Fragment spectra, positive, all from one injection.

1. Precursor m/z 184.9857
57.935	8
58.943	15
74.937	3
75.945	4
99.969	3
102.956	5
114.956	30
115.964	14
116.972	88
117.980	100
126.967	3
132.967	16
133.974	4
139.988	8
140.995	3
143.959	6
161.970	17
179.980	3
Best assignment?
Reads as inorganic or metal-containing ion. Confidence 0.80. tR 7.5 min.

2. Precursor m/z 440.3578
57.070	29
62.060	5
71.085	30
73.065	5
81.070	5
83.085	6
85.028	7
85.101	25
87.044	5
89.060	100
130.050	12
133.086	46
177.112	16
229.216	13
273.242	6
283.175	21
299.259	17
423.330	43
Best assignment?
Tentatively CCCCCCCCCCOCCOCCOCCOCCOCCOCCO or a related isomer (C22H46O7, [M+NH4]+). Class: Organooxygen compounds. Confidence 0.62. tR 7.5 min.
Structure candidates for C22H46O7 [M+NH4]+, most likely first: 0.62 CCCCCCCCCCOCCOCCOCCOCCOCCOCCO; 0.06 CC(C)CCCCCCCOCCOCCOCCOCCOCCOCCO; 0.32 something else
Peak formulas, by exact mass: 423.330: C22H47O7+ (loss of NH3); 283.175: C12H27O7+ (loss of C10H23N); 229.216: C14H29O2+; 177.112: C8H17O4+; 133.086: C6H13O3+; 89.060: C4H9O2+; 87.044: C4H7O2+; 85.101: C6H13+; 85.028: C4H5O2+; 83.085: C6H11+; 81.070: C6H9+; 73.065: C4H9O+; 71.085: C5H11+; 57.070: C4H9+

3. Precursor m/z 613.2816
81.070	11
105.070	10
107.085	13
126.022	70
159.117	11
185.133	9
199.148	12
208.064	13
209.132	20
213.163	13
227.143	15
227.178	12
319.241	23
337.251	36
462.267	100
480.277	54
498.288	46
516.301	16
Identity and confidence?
Composition C26H49N2O10S2+; not identified further. Class: Steroids and steroid derivatives. Confidence 0.97. tR 7.6 min.
Peak formulas, by exact mass: 227.143: C16H19O+; 213.163: C16H21+; 208.064: C7H14NO4S+; 199.148: C15H19+; 185.133: C14H17+; 159.117: C12H15+; 126.022: C2H8NO3S+; 107.085: C8H11+; 105.070: C8H9+; 81.070: C6H9+

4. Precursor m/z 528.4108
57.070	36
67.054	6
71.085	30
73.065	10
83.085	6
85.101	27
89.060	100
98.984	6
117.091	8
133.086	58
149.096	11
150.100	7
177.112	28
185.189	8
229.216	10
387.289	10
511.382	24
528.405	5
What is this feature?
Tentatively CCCCCCCCCCOCCOCCOCCOCCOCCOCCOCCOCCO or a related isomer (C26H54O9, [M+NH4]+). Confidence 0.70. tR 7.6 min.
Structure candidates for C26H54O9 [M+NH4]+, most likely first: 0.70 CCCCCCCCCCOCCOCCOCCOCCOCCOCCOCCOCCO; 0.30 something else
Peak formulas, by exact mass: 528.405: precursor; 511.382: C26H55O9+ (loss of NH3); 229.216: C14H29O2+; 185.189: C12H25O+; 177.112: C8H17O4+; 149.096: C10H13O+; 133.086: C6H13O3+; 117.091: C6H13O2+; 89.060: C4H9O2+; 85.101: C6H13+; 83.085: C6H11+; 73.065: C4H9O+; 71.085: C5H11+; 67.054: C5H7+; 57.070: C4H9+

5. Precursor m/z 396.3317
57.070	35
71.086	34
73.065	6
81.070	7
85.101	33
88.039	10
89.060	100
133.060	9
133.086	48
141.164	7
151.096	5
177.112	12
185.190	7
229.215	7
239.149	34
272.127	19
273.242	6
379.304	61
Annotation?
Tentatively 2-[2-[2-[2-(2-decoxyethoxy)ethoxy]ethoxy]ethoxy]ethanol, CCCCCCCCCCOCCOCCOCCOCCOCCO or a related isomer (C20H42O6, [M+NH4]+). Class: Organooxygen compounds. Confidence 0.51. tR 7.6 min.
Structure candidates for C20H42O6 [M+NH4]+, most likely first: 0.51 2-[2-[2-[2-(2-decoxyethoxy)ethoxy]ethoxy]ethoxy]ethanol, CCCCCCCCCCOCCOCCOCCOCCOCCO; 0.06 CCCCC(C)CCCCOCCOCCOCCOCCOCCO; 0.05 CCCCCCC(C)CCOCCOCCOCCOCCOCCO; 0.04 CC(C)CCCCCCCOCCOCCOCCOCCOCCO; 0.04 CCCCCC(C)CCCOCCOCCOCCOCCOCCO; 0.30 something else
Peak formulas, by exact mass: 379.304: C20H43O6+ (loss of NH3); 239.149: C10H23O6+ (loss of C10H23N); 185.190: C12H25O+; 177.112: C8H17O4+; 151.096: C6H15O4+; 141.164: C10H21+; 133.086: C6H13O3+; 89.060: C4H9O2+; 85.101: C6H13+; 81.070: C6H9+; 73.065: C4H9O+; 71.086: C5H11+; 57.070: C4H9+

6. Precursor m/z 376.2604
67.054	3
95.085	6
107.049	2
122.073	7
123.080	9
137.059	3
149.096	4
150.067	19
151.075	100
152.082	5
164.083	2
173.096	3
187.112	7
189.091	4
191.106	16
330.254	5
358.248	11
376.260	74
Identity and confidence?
C21H34N3O3+; most likely C21H33N3O3 as [M+H]+. No structure assigned. Confidence 0.71. tR 7.6 min.
Peak formulas, by exact mass: 376.260: precursor; 358.248: C21H32N3O2+ (loss of H2O); 330.254: C20H32N3O+ (loss of CH2O2); 191.106: C12H15O2+ (loss of C9H19N3O); 187.112: C13H15O+ (loss of C8H19N3O2); 152.082: C7H10N3O+; 151.075: C9H11O2+; 150.067: C9H10O2+•; 149.096: C10H13O+; 123.080: C8H11O+; 95.085: C7H11+

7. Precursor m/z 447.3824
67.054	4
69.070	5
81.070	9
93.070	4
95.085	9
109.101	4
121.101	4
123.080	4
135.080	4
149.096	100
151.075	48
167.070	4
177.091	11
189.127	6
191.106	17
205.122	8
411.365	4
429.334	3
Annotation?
C29H51O3+; most likely C29H50O3 as [M+H]+. No structure assigned. Class: Prenol lipids. Confidence 0.79. tR 7.7 min.
Structure candidates for C29H50O3 [M+H]+, most likely first: 0.30 Tocopherylquinone, CC1=C(C)C(=O)C(CCC(C)(O)CCCC(C)CCCC(C)CCCC(C)C)=C(C)C1=O; 0.18 Cc1c(O)c(C)c2c(c1CO)OC(C)(CCCC(C)CCCC(C)CCCC(C)C)CC2; 0.11 CC1=C(C)C2=C(CCC(C)(CCCC(C)CCCC(C)CCCC(C)C)O2)C(C)(O)C1=O; 0.04 COc1cc2c(c(C)c1C)OC(C)(CCCC(C)CCCC(C)CCCC(C)C)C(O)C2; 0.37 something else
Peak formulas, by exact mass: 205.122: C13H17O2+; 191.106: C12H15O2+; 189.127: C13H17O+; 177.091: C11H13O2+; 167.070: C9H11O3+; 151.075: C9H11O2+; 149.096: C10H13O+; 121.101: C9H13+; 95.085: C7H11+; 93.070: C7H9+; 81.070: C6H9+; 69.070: C5H9+; 67.054: C5H7+

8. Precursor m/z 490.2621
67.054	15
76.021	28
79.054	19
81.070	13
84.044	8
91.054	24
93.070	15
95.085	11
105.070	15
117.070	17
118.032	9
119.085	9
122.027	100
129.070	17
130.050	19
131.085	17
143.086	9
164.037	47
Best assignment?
Formula candidates: C27H40NO5S+ (score 0.80, explains 100%). Assuming C27H40NO5S+: fragments: 164.037 C5H10NO3S+, 143.086 C11H11+, 131.085 C10H11+, 130.050 C5H8NO3+, 129.070 C10H9+, 122.027 C3H8NO2S+, 119.085 C9H11+, 118.032 C4H8NOS+, 117.070 C9H9+, 105.070 C8H9+, 95.085 C7H11+, 93.070 C7H9+, 91.054 C7H7+, 84.044 C4H6NO+, 81.070 C6H9+, 79.054 C6H7+, 76.021 C2H6NS+, 67.054 C5H7+. tR 7.7 min.

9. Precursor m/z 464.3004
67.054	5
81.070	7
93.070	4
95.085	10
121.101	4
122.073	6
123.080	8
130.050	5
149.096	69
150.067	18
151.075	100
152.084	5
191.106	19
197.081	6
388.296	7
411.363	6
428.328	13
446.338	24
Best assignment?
Best ion formula, uncertain: C26H42NO6+. Confidence 0.89. tR 7.7 min.
Peak formulas, by exact mass: 197.081: C10H13O4+; 191.106: C12H15O2+; 151.075: C9H11O2+; 150.067: C9H10O2+•; 149.096: C10H13O+; 123.080: C8H11O+; 121.101: C9H13+; 95.085: C7H11+; 93.070: C7H9+; 81.070: C6H9+; 67.054: C5H7+

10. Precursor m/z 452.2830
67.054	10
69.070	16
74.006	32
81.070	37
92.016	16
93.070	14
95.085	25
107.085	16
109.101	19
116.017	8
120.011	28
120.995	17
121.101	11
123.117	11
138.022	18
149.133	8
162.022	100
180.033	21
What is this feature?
Tentatively CC(=O)NC(CS(=O)CC=C(C)CCC=C(C)CCC=C(C)CCC=C(C)C)C(=O)O (C25H41NO4S, [M+H]+). Confidence 0.53. tR 7.8 min.
Structure candidates for C25H41NO4S [M+H]+, most likely first: 0.53 CC(=O)NC(CS(=O)CC=C(C)CCC=C(C)CCC=C(C)CCC=C(C)C)C(=O)O; 0.47 something else
Peak formulas, by exact mass: 180.033: C5H10NO4S+; 162.022: C5H8NO3S+; 149.133: C11H17+; 138.022: C3H8NO3S+; 123.117: C9H15+; 121.101: C9H13+; 120.995: C3H5O3S+; 120.011: C3H6NO2S+; 116.017: C4H6NOS+; 109.101: C8H13+; 107.085: C8H11+; 95.085: C7H11+; 93.070: C7H9+; 92.016: C2H6NOS+; 81.070: C6H9+; 74.006: C2H4NS+; 69.070: C5H9+; 67.054: C5H7+

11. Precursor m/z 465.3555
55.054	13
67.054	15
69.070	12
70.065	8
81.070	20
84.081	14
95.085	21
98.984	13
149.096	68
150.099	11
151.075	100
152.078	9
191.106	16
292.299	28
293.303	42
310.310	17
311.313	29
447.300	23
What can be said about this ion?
By mass alone: 149.096 C10H13O+, 95.085 C7H11+, 84.081 C5H10N+, 81.070 C6H9+, 70.065 C4H8N+, 69.070 C5H9+, 67.054 C5H7+, 55.054 C4H7+. tR 7.8 min.

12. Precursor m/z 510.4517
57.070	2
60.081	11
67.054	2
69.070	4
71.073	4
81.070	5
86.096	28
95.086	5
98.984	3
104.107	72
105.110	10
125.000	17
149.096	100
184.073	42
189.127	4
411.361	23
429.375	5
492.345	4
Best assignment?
By mass alone: 149.096 C10H13O+, 104.107 C5H14NO+, 86.096 C5H12N+, 81.070 C6H9+, 60.081 C3H10N+. Possible markers: 104.107 (choline). tR 7.8 min.

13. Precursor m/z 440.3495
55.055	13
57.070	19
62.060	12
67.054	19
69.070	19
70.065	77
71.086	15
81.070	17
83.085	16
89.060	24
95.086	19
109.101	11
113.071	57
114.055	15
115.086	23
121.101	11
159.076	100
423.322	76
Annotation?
Best ion formula, uncertain: C24H46N3O4+. A better scan would help confirm this. Confidence 0.72. tR 7.9 min.
Peak formulas, by exact mass: 423.322: C24H43N2O4+ (loss of NH3); 159.076: C6H11N2O3+; 121.101: C9H13+; 115.086: C5H11N2O+; 114.055: C5H8NO2+; 113.071: C5H9N2O+; 109.101: C8H13+; 95.086: C7H11+; 83.085: C6H11+; 81.070: C6H9+; 71.086: C5H11+; 70.065: C4H8N+; 69.070: C5H9+; 67.054: C5H7+; 62.060: C2H8NO+; 57.070: C4H9+; 55.055: C4H7+

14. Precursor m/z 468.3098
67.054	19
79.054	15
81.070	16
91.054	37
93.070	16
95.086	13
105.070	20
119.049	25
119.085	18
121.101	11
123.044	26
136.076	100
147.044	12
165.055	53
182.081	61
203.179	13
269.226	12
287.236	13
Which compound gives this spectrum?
A weak lead: FA 20:4 amide of tyrosine, C29H41NO4, [M+H]+. Confidence 0.66. tR 8.0 min.
Peak formulas, by exact mass: 287.236: C20H31O+ (loss of C9H11NO3); 269.226: C20H29+ (loss of C9H13NO4); 203.179: C15H23+; 182.081: C9H12NO3+; 165.055: C9H9O3+; 147.044: C9H7O2+; 136.076: C8H10NO+; 123.044: C7H7O2+; 121.101: C9H13+; 119.085: C9H11+; 119.049: C8H7O+; 105.070: C8H9+; 95.086: C7H11+; 93.070: C7H9+; 91.054: C7H7+; 81.070: C6H9+; 79.054: C6H7+; 67.054: C5H7+

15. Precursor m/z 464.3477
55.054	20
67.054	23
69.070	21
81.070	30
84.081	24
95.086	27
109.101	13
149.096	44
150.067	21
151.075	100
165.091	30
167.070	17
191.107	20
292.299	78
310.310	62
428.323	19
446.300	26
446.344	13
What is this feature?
Formula candidates: C26H46N3O4+ (score 0.60, explains 84%). If right, neutral C26H45N3O4, [M+H]+. Assuming C26H46N3O4+: assigned ions: 310.310 C20H40NO+, 292.299 C20H38N+, 191.107 C12H15O2+, 167.070 C9H11O3+, 165.091 C10H13O2+, 151.075 C9H11O2+, 149.096 C10H13O+, 109.101 C8H13+, 95.086 C7H11+, 84.081 C5H10N+, 81.070 C6H9+, 69.070 C5H9+, 67.054 C5H7+, 55.054 C4H7+. tR 8.0 min.

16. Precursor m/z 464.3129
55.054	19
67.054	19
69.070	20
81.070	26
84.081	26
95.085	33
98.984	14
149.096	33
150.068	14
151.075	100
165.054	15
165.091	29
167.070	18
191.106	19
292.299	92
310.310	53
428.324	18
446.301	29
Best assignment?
Formula candidates: C23H47NO6P+ (score 0.87, explains 89%); C25H42N3O5+ (score 0.10, explains 89%). If right, neutral C23H46NO6P, [M+H]+. Assuming C23H47NO6P+: fragments: 446.301 C23H45NO5P+, 310.310 C20H40NO+, 292.299 C20H38N+, 191.106 C12H15O2+, 167.070 C9H11O3+, 165.091 C10H13O2+, 165.054 C9H9O3+, 151.075 C9H11O2+, 149.096 C10H13O+, 98.984 H4O4P+, 95.085 C7H11+, 84.081 C5H10N+, 81.070 C6H9+, 69.070 C5H9+, 67.054 C5H7+, 55.054 C4H7+. tR 8.0 min.

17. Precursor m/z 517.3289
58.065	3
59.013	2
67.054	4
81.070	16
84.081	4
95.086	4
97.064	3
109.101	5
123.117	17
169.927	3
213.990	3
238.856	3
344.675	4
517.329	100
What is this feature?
By mass alone: 123.117 C9H15+, 109.101 C8H13+, 97.064 C6H9O+, 95.086 C7H11+, 84.081 C5H10N+, 81.070 C6H9+, 67.054 C5H7+, 59.013 C2H3O2+, 58.065 C3H8N+. Possible markers: 84.081 (lysine or pipecolate immonium). Formula candidates: C29H45N2O6+ (score 0.09, explains 80%). tR 8.0 min.

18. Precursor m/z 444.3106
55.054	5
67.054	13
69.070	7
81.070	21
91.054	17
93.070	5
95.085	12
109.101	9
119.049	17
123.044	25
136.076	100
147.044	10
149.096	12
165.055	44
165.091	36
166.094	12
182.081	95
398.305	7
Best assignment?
A weak lead: FA 18:2 amide of tyrosine, C27H41NO4, [M+H]+. Confidence 0.58. tR 8.0 min.
Peak formulas, by exact mass: 398.305: C26H40NO2+ (loss of CH2O2); 182.081: C9H12NO3+; 165.091: C10H13O2+; 165.055: C9H9O3+; 149.096: C10H13O+; 147.044: C9H7O2+; 136.076: C8H10NO+; 123.044: C7H7O2+; 119.049: C8H7O+; 109.101: C8H13+; 95.085: C7H11+; 93.070: C7H9+; 91.054: C7H7+; 81.070: C6H9+; 69.070: C5H9+; 67.054: C5H7+; 55.054: C4H7+

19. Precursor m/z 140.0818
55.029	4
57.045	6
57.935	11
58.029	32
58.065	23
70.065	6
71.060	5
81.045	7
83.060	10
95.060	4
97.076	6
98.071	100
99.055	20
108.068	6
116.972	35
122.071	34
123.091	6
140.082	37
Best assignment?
C6H10N3O+; most likely C6H9N3O as [M+H]+. No structure assigned. Confidence 0.83. tR 8.0 min.
Peak formulas, by exact mass: 140.082: precursor; 122.071: C6H8N3+ (loss of H2O); 99.055: C4H7N2O+ (loss of C2H3N); 98.071: C4H8N3+ (loss of C2H2O); 97.076: C5H9N2+ (loss of HNCO); 83.060: C4H7N2+ (loss of C2H3NO); 81.045: C4H5N2+ (loss of C2H5NO); 71.060: C3H7N2+ (loss of C3H3NO); 70.065: C4H8N+ (loss of C2H2N2O); 58.065: C3H8N+ (loss of C3H2N2O); 58.029: C2H4NO+ (loss of C4H6N2); 57.045: C2H5N2+ (loss of C4H5NO)

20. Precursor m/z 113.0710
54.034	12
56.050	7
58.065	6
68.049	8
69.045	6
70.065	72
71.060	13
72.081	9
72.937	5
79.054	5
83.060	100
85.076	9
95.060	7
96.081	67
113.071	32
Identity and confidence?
C5H9N2O+; most likely C5H8N2O as [M+H]+. No structure assigned. Confidence 0.75. tR 8.0 min.
Peak formulas, by exact mass: 113.071: precursor; 95.060: C5H7N2+ (loss of H2O); 85.076: C4H9N2+ (loss of CO); 83.060: C4H7N2+ (loss of CH2O); 71.060: C3H7N2+ (loss of C2H2O); 70.065: C4H8N+ (loss of HNCO); 69.045: C3H5N2+ (loss of C2H4O); 68.049: C4H6N+ (loss of CH3NO); 58.065: C3H8N+ (loss of C2HNO); 56.050: C3H6N+ (loss of C2H3NO); 54.034: C3H4N+ (loss of C2H5NO)

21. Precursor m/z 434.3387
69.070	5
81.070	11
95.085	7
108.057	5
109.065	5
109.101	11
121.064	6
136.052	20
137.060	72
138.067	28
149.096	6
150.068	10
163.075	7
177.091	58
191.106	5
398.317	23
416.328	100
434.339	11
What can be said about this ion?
Neutral losses: H2O to 416.328, 2 H2O to 398.317. Formula candidates: C25H44N3O3+ (score 0.64, explains 100%). If right, neutral C25H43N3O3, [M+H]+. Assuming C25H44N3O3+: fragments: 416.328 C25H42N3O2+, 398.317 C25H40N3O+, 191.106 C12H15O2+, 177.091 C11H13O2+, 163.075 C10H11O2+, 149.096 C10H13O+, 137.060 C8H9O2+, 121.064 C8H9O+, 109.101 C8H13+, 109.065 C7H9O+, 95.085 C7H11+, 81.070 C6H9+, 69.070 C5H9+. tR 8.0 min.

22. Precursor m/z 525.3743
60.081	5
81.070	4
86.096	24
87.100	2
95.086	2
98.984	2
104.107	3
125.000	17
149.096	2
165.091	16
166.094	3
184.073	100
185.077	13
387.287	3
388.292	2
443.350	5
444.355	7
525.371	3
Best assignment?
Composition C26H55NO7P+; not identified further. Class: Glycerophospholipids. What was isolated is the M+1 isotope of that ion. Confidence 0.98. tR 8.0 min.

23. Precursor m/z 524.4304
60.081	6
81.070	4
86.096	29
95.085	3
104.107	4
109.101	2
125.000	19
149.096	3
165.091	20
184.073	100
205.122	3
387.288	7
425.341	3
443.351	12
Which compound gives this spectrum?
By mass alone: 86.096 C5H12N+, 60.081 C3H10N+. tR 8.1 min.

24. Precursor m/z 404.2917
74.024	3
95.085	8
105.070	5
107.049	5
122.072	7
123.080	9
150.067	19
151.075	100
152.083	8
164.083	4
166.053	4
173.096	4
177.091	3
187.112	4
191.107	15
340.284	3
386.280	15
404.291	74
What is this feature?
By mass alone: 123.080 C8H11O+, 105.070 C8H9+, 95.085 C7H11+. Formula candidates: C21H43NO4P+ (score 0.47, explains 93%); C23H38N3O3+ (score 0.40, explains 93%). tR 8.1 min.

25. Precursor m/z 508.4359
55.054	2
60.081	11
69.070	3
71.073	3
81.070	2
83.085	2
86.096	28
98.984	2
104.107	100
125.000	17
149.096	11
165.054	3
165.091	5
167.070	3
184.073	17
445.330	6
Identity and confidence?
Best ion formula, uncertain: C31H58NO4+. Class: Prenol lipids. A better scan would help confirm this. Confidence 0.89. tR 8.1 min.
Peak formulas, by exact mass: 184.073: C9H12O4+•; 165.091: C10H13O2+; 149.096: C10H13O+

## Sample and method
Source: Mus musculus
MS platform: Q Exactive
Study: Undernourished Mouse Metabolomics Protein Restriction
